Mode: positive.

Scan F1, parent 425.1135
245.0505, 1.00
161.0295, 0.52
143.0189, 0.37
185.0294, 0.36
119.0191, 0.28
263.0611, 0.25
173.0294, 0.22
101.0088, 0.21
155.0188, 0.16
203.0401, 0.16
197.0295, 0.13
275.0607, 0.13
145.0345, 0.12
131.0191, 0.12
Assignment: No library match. No confident formula. Losses from the precursor: C6H10O5 to 263.0611, C6H12O6 to 245.0505, C12H20O10 to 101.0088. Energy setting: 27.5.

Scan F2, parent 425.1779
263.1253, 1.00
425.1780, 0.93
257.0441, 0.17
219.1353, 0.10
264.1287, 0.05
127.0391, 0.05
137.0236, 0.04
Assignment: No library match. No confident formula. Losses from the precursor: C6H10O5 to 263.1253. Energy setting: 27.5.

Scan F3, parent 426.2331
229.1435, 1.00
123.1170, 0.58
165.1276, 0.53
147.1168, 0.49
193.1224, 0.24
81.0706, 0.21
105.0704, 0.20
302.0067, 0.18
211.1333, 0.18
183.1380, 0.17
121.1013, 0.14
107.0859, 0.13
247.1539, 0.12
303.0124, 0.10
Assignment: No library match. Candidate ion formulas, none certain: C18H36NO10+ (86% of fragment height). If right, neutral C18H32O10, [M+NH4]+. If C18H36NO10+: peaks explained: 247.1539 C12H23O5+, 229.1435 C12H21O4+, 211.1333 C12H19O3+, 193.1224 C12H17O2+, 183.1380 C11H19O2+, 165.1276 C11H17O+, 147.1168 C11H15+, 123.1170 C9H15+, 121.1013 C9H13+, 107.0859 C8H11+, 105.0704 C8H9+, 81.0706 C6H9+. Energy setting: 27.5.

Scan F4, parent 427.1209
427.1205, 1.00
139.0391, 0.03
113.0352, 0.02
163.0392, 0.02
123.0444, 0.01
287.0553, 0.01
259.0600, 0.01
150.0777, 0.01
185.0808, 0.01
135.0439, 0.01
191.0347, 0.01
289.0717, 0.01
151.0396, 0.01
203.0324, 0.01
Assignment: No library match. No confident formula. By mass alone: 150.0777 C6H8N5+, 139.0391 C7H7O3+, 123.0444 C7H7O2+, 113.0352 C4H5N2O2+. Energy setting: 27.5.

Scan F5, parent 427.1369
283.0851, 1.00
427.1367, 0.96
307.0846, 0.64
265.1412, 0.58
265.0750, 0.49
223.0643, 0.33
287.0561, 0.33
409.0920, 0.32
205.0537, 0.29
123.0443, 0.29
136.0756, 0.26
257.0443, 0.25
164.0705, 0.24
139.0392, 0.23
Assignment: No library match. No confident formula. By mass alone: 139.0392 C7H7O3+, 136.0756 C8H10NO+, 123.0443 C7H7O2+. Often a marker: 136.0756 (tyrosine immonium); isomers are possible. Energy setting: 27.5.

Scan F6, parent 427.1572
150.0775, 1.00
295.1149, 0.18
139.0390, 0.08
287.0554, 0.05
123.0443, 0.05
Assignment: [M+H]+ of C16H22N6O8; best candidate, uncertain: CC(O)C(NC(=O)N(C)c1ncnc2c1ncn2C1OC(CO)C(O)C1O)C(=O)O. Energy setting: 27.5.
Candidates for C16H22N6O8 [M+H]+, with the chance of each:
  CC(O)C(NC(=O)N(C)c1ncnc2c1ncn2C1OC(CO)C(O)C1O)C(=O)O (54%)
  other (46%)
Peak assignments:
  m/z 123.0443 C7H7O2+
  m/z 139.0390 C7H7O3+
  m/z 150.0775 C6H8N5+
  m/z 295.1149 C11H15N6O4+ loss of C5H8O4

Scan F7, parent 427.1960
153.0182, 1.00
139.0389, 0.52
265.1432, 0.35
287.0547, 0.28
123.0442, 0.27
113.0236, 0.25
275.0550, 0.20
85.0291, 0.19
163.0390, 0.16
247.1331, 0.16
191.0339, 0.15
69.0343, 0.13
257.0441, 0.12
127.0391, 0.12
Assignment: Ion formula probably C21H31O9+. Energy setting: 27.5.
Peak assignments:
  m/z 69.0343 C4H5O+
  m/z 85.0291 C4H5O2+
  m/z 113.0236 C5H5O3+
  m/z 123.0442 C7H7O2+
  m/z 127.0391 C6H7O3+
  m/z 139.0389 C7H7O3+
  m/z 153.0182 C7H5O4+
  m/z 163.0390 C9H7O3+
  m/z 191.0339 C10H7O4+
  m/z 247.1331 C15H19O3+ loss of C6H12O6
  m/z 265.1432 C15H21O4+ loss of C6H10O5

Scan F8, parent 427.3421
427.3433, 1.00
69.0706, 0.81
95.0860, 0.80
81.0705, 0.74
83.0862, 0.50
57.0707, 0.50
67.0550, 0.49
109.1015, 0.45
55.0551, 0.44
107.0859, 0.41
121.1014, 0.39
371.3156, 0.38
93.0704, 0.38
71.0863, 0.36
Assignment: Ion formula probably C25H47O5+. Energy setting: 27.5.
Peak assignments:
  m/z 55.0551 C4H7+
  m/z 57.0707 C4H9+
  m/z 67.0550 C5H7+
  m/z 69.0706 C5H9+
  m/z 71.0863 C5H11+
  m/z 81.0705 C6H9+
  m/z 83.0862 C6H11+
  m/z 93.0704 C7H9+
  m/z 95.0860 C7H11+
  m/z 107.0859 C8H11+
  m/z 109.1015 C8H13+
  m/z 121.1014 C9H13+
  m/z 371.3156 C22H43O4+ loss of C3H4O
  m/z 427.3433 C25H47O5+ (precursor)

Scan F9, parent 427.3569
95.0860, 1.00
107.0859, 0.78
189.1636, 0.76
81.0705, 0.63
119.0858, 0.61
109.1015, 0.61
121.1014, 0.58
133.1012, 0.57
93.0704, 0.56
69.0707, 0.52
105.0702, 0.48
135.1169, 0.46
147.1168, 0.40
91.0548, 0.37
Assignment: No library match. Candidate ion formulas, none certain: C29H47O2+ (87% of fragment height). If C29H47O2+: fragment formulas: 189.1636 C14H21+, 147.1168 C11H15+, 135.1169 C10H15+, 133.1012 C10H13+, 121.1014 C9H13+, 119.0858 C9H11+, 109.1015 C8H13+, 107.0859 C8H11+, 105.0702 C8H9+, 95.0860 C7H11+, 93.0704 C7H9+, 91.0548 C7H7+, 81.0705 C6H9+, 69.0707 C5H9+. Energy setting: 27.5.

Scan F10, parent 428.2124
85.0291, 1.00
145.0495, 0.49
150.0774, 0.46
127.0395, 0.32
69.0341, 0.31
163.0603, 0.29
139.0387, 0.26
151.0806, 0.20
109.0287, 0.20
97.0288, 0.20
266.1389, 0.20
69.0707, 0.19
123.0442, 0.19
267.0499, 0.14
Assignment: Ion C17H34NO11+, likely [M+H]+ of C17H33NO11; structure open. Energy setting: 27.5.
Candidates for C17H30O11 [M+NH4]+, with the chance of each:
  CC(C)=CCOC1OC(COC2OC(CO)C(O)C(O)C2O)C(O)C(O)C1O (15%)
  C=CCCCOC1OC(COC2OC(CO)C(O)C(O)C2O)C(O)C(O)C1O (11%)
  C=CCCCOC1OC(CO)C(OC2OC(CO)C(O)C(O)C2O)C(O)C1O (11%)
  other (63%)
Peak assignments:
  m/z 69.0341 C4H5O+
  m/z 69.0707 C5H9+
  m/z 85.0291 C4H5O2+
  m/z 97.0288 C5H5O2+
  m/z 109.0287 C6H5O2+
  m/z 123.0442 C7H7O2+
  m/z 127.0395 C6H7O3+
  m/z 139.0387 C7H7O3+
  m/z 145.0495 C6H9O4+
  m/z 163.0603 C6H11O5+
  m/z 266.1389 C14H20NO4+ loss of C3H14O7

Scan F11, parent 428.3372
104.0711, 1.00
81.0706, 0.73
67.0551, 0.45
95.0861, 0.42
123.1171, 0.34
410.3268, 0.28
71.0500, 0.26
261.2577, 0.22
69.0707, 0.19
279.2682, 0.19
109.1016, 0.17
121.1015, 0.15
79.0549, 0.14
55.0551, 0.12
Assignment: Ion C24H46NO5+, likely [M+H]+ of C24H45NO5; structure open. Energy setting: 27.5.
Peak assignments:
  m/z 55.0551 C4H7+
  m/z 67.0551 C5H7+
  m/z 69.0707 C5H9+
  m/z 71.0500 C4H7O+
  m/z 79.0549 C6H7+
  m/z 81.0706 C6H9+
  m/z 95.0861 C7H11+
  m/z 104.0711 C4H10NO2+
  m/z 109.1016 C8H13+
  m/z 121.1015 C9H13+
  m/z 123.1171 C9H15+
  m/z 261.2577 C19H33+ loss of C5H13NO5
  m/z 279.2682 C19H35O+ loss of C5H11NO4
  m/z 410.3268 C24H44NO4+ loss of H2O

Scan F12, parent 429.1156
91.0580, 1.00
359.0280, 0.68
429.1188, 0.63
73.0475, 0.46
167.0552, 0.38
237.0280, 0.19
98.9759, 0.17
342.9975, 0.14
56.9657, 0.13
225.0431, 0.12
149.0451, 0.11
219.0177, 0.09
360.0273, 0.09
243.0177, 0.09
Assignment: Reads as siloxane background ion. Energy setting: 27.5.

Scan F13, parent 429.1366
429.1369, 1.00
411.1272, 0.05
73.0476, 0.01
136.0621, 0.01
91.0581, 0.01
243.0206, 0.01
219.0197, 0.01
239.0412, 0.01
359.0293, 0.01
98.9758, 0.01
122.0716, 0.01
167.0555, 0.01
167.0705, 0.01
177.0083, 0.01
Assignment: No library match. Candidate ion formulas, none certain: C15H21N6O9+ (62% of fragment height). Losses from the precursor: H2O to 411.1272. By mass alone: 136.0621 C5H6N5+, 122.0716 C6H8N3+. Often a marker: 136.0621 (protonated adenine); isomers are possible. Energy setting: 27.5.

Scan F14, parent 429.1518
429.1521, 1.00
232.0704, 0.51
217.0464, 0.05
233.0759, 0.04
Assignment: [M+Na]+ of C21H26O8; best candidate, uncertain: COc1cc(C(O)C(CO)Oc2c(OC)cc(C=CCO)cc2OC)ccc1O. Energy setting: 27.5.
Candidates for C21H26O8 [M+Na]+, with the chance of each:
  COc1cc(C(O)C(CO)Oc2c(OC)cc(C=CCO)cc2OC)ccc1O (57%)
  COc1ccc(C(O)C(CO)Oc2c(OC)cc(C=CCO)cc2OC)cc1O (4%)
  other (39%)
Peak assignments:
  m/z 217.0464 C10H10NaO4+
  m/z 232.0704 C11H13NaO4+•
  m/z 429.1521 C21H26NaO8+ (precursor)

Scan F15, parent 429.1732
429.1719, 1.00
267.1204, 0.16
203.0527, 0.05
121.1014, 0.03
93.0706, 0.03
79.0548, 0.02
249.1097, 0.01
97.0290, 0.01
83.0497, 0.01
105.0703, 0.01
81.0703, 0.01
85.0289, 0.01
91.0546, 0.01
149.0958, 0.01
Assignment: Ion formula probably C18H30NaO10+. Energy setting: 27.5.
Peak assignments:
  m/z 79.0548 C6H7+
  m/z 81.0703 C6H9+
  m/z 83.0497 C5H7O+
  m/z 85.0289 C4H5O2+
  m/z 91.0546 C7H7+
  m/z 93.0706 C7H9+
  m/z 97.0290 C5H5O2+
  m/z 105.0703 C8H9+
  m/z 121.1014 C9H13+
  m/z 149.0958 C10H13O+
  m/z 203.0527 C6H12NaO6+
  m/z 249.1097 C12H18NaO4+ loss of C6H12O6
  m/z 267.1204 C12H20NaO5+ loss of C6H10O5
  m/z 429.1719 C18H30NaO10+ (precursor)

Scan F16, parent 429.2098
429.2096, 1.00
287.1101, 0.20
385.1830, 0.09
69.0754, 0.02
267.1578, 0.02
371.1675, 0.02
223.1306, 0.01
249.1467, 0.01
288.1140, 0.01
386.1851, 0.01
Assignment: Ion formula probably C19H34NaO9+. Energy setting: 27.5.
Peak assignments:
  m/z 223.1306 C11H20NaO3+
  m/z 249.1467 C13H22NaO3+ loss of C6H12O6
  m/z 267.1578 C13H24NaO4+ loss of C6H10O5
  m/z 287.1101 C11H20NaO7+ loss of C8H14O2
  m/z 371.1675 C16H28NaO8+ loss of C3H6O
  m/z 385.1830 C17H30NaO8+ loss of C2H4O
  m/z 429.2096 C19H34NaO9+ (precursor)

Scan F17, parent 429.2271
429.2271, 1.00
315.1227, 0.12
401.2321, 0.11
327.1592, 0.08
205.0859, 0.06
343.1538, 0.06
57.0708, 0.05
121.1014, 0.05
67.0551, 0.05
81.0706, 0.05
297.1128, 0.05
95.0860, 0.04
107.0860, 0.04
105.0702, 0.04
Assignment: Ion C25H33O6+, likely [M+H]+ of C25H32O6; structure open. Energy setting: 27.5.
Candidates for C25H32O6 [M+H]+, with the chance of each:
  CC(C)CC(=O)c1c(O)cc(O)c2c1OC1=C(C(=O)C(C)(C)C(=O)C1(C)C)C2C(C)C (7%)
  CCC(C)C(=O)c1c(O)cc(O)c2c1OC1=C(C(=O)C(C)(C)C(=O)C1(C)C)C2C(C)C (6%)
  CC(C)CC1C2=C(Oc3c(C(=O)C(C)C)c(O)cc(O)c31)C(C)(C)C(=O)C(C)(C)C2=O (5%)
  CC(C)CC(=O)c1c(O)cc2c(c1O)C(C(C)C)C1=C(O2)C(C)(C)C(=O)C(C)(C)C1=O (4%)
  CC(C)C12OC3=C(C(=O)C(C)(C)C(=O)C3(C)C)C1C1=C(O2)C(C)(C)C(=O)C(C)(C)C1=O (3%)
  other (75%)
Peak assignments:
  m/z 57.0708 C4H9+
  m/z 67.0551 C5H7+
  m/z 81.0706 C6H9+
  m/z 95.0860 C7H11+
  m/z 105.0702 C8H9+
  m/z 107.0860 C8H11+
  m/z 121.1014 C9H13+
  m/z 205.0859 C12H13O3+
  m/z 297.1128 C18H17O4+ loss of C7H16O2
  m/z 315.1227 C18H19O5+ loss of C7H14O
  m/z 327.1592 C20H23O4+ loss of C5H10O2
  m/z 343.1538 C20H23O5+ loss of C5H10O
  m/z 401.2321 C24H33O5+ loss of CO
  m/z 429.2271 C25H33O6+ (precursor)

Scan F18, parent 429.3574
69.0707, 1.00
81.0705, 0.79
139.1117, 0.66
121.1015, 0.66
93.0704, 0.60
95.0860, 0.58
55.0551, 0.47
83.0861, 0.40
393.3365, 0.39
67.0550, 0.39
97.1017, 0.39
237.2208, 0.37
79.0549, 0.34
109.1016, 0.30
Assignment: A weak lead: MG 22:1;O, C25H48O5, [M+H]+. Energy setting: 27.5.
Peak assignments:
  m/z 55.0551 C4H7+
  m/z 67.0550 C5H7+
  m/z 69.0707 C5H9+
  m/z 79.0549 C6H7+
  m/z 81.0705 C6H9+
  m/z 83.0861 C6H11+
  m/z 93.0704 C7H9+
  m/z 95.0860 C7H11+
  m/z 97.1017 C7H13+
  m/z 109.1016 C8H13+
  m/z 121.1015 C9H13+
  m/z 139.1117 C9H15O+
  m/z 237.2208 C16H29O+ loss of C9H20O4
  m/z 393.3365 C25H45O3+ loss of 2 H2O

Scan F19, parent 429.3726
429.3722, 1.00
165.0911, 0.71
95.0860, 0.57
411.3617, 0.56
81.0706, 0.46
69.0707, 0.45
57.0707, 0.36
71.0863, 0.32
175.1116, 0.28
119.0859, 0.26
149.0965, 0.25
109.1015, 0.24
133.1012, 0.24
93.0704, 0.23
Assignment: [M+H]+ of C29H48O2; a weak lead is CCC(CCC(C)C1CCC2C3C(=O)C=C4CC(O)CCC4(C)C3CCC12C)C(C)C or something close to it. Energy setting: 27.5.
Candidates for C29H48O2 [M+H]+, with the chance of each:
  CCC(CCC(C)C1CCC2C3C(=O)C=C4CC(O)CCC4(C)C3CCC12C)C(C)C (36%)
  Stigmastane-3,6-dione, CCC(CCC(C)C1CCC2C3CC(=O)C4CC(=O)CCC4(C)C3CCC12C)C(C)C (5%)
  CCC(CCC(C)C1CCC2C3C(C=O)=C4CC(O)CCC4(C)C3CCC12C)C(C)C (5%)
  CCC(CCC(C)C1CCC2C3C(=O)C(=O)C4CCCCC4(C)C3CCC12C)C(C)C (4%)
  CC(C)C(CCO)CCC(C)C1CCC2C3C(=O)C=C4CCCCC4(C)C3CCC12C (3%)
  other (47%)
Peak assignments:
  m/z 57.0707 C4H9+
  m/z 69.0707 C5H9+
  m/z 71.0863 C5H11+
  m/z 81.0706 C6H9+
  m/z 93.0704 C7H9+
  m/z 95.0860 C7H11+
  m/z 109.1015 C8H13+
  m/z 119.0859 C9H11+
  m/z 133.1012 C10H13+
  m/z 149.0965 C10H13O+
  m/z 165.0911 C10H13O2+
  m/z 175.1116 C12H15O+
  m/z 411.3617 C29H47O+ loss of H2O
  m/z 429.3722 C29H49O2+ (precursor)

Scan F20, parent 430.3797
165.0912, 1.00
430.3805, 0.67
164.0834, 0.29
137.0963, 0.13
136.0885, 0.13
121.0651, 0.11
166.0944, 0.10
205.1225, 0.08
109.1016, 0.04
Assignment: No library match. No confident formula. By mass alone: 137.0963 C9H13O+, 121.0651 C8H9O+. Energy setting: 27.5.

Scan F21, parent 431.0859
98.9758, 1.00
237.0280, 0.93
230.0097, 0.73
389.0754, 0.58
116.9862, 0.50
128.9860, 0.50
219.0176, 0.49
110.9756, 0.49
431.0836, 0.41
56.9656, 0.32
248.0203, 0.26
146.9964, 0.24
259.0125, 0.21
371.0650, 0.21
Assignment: Reads as calcium adduct ion (CaC16H23O11+). Energy setting: 27.5.

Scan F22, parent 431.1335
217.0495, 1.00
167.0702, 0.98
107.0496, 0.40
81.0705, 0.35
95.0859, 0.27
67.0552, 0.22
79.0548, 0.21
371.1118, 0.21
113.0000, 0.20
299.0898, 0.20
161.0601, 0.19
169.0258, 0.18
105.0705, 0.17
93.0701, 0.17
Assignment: Ion C22H23O9+, likely [M+H]+ of C22H22O9; structure open. Energy setting: 27.5.
Peak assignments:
  m/z 67.0552 C5H7+
  m/z 79.0548 C6H7+
  m/z 81.0705 C6H9+
  m/z 93.0701 C7H9+
  m/z 95.0859 C7H11+
  m/z 105.0705 C8H9+
  m/z 107.0496 C7H7O+
  m/z 161.0601 C10H9O2+
  m/z 167.0702 C9H11O3+
  m/z 217.0495 C12H9O4+
  m/z 371.1118 C20H19O7+ loss of C2H4O2

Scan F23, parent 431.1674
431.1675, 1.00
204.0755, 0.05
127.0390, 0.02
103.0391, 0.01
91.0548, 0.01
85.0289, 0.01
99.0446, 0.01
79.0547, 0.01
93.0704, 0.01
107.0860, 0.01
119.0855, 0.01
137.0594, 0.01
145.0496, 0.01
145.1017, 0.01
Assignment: Ion formula probably C21H28NaO8+. Energy setting: 27.5.
Peak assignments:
  m/z 79.0547 C6H7+
  m/z 85.0289 C4H5O2+
  m/z 91.0548 C7H7+
  m/z 93.0704 C7H9+
  m/z 99.0446 C5H7O2+
  m/z 103.0391 C4H7O3+
  m/z 107.0860 C8H11+
  m/z 119.0855 C9H11+
  m/z 127.0390 C6H7O3+
  m/z 137.0594 C8H9O2+
  m/z 145.0496 C6H9O4+
  m/z 145.1017 C11H13+
  m/z 204.0755 C10H13NaO3+•
  m/z 431.1675 C21H28NaO8+ (precursor)

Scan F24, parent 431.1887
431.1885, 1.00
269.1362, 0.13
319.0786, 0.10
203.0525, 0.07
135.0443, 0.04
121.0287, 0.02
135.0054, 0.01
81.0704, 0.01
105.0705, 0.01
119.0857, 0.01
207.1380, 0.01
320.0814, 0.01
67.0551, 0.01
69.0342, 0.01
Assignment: Ion formula probably C18H32NaO10+. Energy setting: 27.5.
Peak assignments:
  m/z 67.0551 C5H7+
  m/z 69.0342 C4H5O+
  m/z 81.0704 C6H9+
  m/z 105.0705 C8H9+
  m/z 119.0857 C9H11+
  m/z 121.0287 C7H5O2+
  m/z 135.0054 C5H4NaO3+
  m/z 135.0443 C8H7O2+
  m/z 203.0525 C6H12NaO6+
  m/z 207.1380 C13H19O2+
  m/z 269.1362 C12H22NaO5+ loss of C6H10O5
  m/z 431.1885 C18H32NaO10+ (precursor)

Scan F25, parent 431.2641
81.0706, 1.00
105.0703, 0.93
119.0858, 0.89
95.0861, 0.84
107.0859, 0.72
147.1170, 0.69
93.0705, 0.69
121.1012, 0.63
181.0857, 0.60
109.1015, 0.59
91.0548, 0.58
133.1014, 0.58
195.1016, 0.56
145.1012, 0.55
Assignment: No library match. No confident formula. By mass alone: 147.1170 C11H15+, 145.1012 C11H13+, 133.1014 C10H13+, 121.1012 C9H13+, 119.0858 C9H11+, 109.1015 C8H13+, 107.0859 C8H11+, 105.0703 C8H9+, 95.0861 C7H11+, 93.0705 C7H9+, 91.0548 C7H7+. Often a marker: 91.0548 (benzyl or tropylium); isomers are possible. Energy setting: 27.5.

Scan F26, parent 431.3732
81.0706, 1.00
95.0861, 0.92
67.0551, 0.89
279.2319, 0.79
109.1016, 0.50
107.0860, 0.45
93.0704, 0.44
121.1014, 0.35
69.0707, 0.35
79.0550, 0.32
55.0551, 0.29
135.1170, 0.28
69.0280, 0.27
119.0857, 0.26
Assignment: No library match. No confident formula. By mass alone: 135.1170 C10H15+, 121.1014 C9H13+, 119.0857 C9H11+, 109.1016 C8H13+, 107.0860 C8H11+, 95.0861 C7H11+, 93.0704 C7H9+, 81.0706 C6H9+. Energy setting: 27.5.

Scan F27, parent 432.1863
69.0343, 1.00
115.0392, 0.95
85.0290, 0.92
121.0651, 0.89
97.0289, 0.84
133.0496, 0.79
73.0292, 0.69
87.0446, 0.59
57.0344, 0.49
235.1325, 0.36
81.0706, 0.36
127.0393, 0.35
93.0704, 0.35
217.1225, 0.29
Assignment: [M+NH4]+ of C19H26O10; a weak lead is C=Cc1ccc(OC2OC(COC3OCC(O)(CO)C3O)C(O)C(O)C2O)cc1 or something close to it. Energy setting: 27.5.
Candidates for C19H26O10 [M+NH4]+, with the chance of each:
  C=Cc1ccc(OC2OC(COC3OCC(O)(CO)C3O)C(O)C(O)C2O)cc1 (63%)
  Ptelatoside A, C=Cc1ccc(OC2OC(COC3OCC(O)C(O)C3O)C(O)C(O)C2O)cc1 (7%)
  other (30%)
Peak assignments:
  m/z 57.0344 C3H5O+
  m/z 69.0343 C4H5O+
  m/z 73.0292 C3H5O2+
  m/z 81.0706 C6H9+
  m/z 85.0290 C4H5O2+
  m/z 87.0446 C4H7O2+
  m/z 93.0704 C7H9+
  m/z 97.0289 C5H5O2+
  m/z 115.0392 C5H7O3+
  m/z 121.0651 C8H9O+
  m/z 127.0393 C6H7O3+
  m/z 133.0496 C5H9O4+
  m/z 217.1225 C14H17O2+
  m/z 235.1325 C14H19O3+ loss of C5H11NO7

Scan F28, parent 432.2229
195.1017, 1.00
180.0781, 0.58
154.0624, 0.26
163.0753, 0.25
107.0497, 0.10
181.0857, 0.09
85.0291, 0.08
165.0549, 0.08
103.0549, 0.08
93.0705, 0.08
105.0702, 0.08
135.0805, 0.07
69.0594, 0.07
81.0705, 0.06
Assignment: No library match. Candidate ion formulas, none certain: C20H34NO9+ (93% of fragment height). If right, neutral C20H30O9, [M+NH4]+. If C20H34NO9+: fragment formulas: 195.1017 C11H15O3+, 181.0857 C10H13O3+, 165.0549 C9H9O3+, 163.0753 C10H11O2+, 135.0805 C9H11O+, 107.0497 C7H7O+, 105.0702 C8H9+, 103.0549 C8H7+, 93.0705 C7H9+, 85.0291 C4H5O2+, 81.0705 C6H9+. Energy setting: 27.5.

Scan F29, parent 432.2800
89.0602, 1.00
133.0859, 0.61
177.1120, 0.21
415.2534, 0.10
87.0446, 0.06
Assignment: [M+NH4]+ of C18H38O10, probably Nonaethylene glycol, OCCOCCOCCOCCOCCOCCOCCOCCOCCO. Energy setting: 27.5.
Candidates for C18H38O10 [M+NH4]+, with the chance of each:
  Nonaethylene glycol, OCCOCCOCCOCCOCCOCCOCCOCCOCCO (88%)
  other (12%)
Peak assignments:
  m/z 87.0446 C4H7O2+
  m/z 89.0602 C4H9O2+
  m/z 133.0859 C6H13O3+
  m/z 177.1120 C8H17O4+
  m/z 415.2534 C18H39O10+ loss of NH3

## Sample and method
Organism listed for the study: Callistemon rigidus
Mass spectrometer: Q Exactive
Title: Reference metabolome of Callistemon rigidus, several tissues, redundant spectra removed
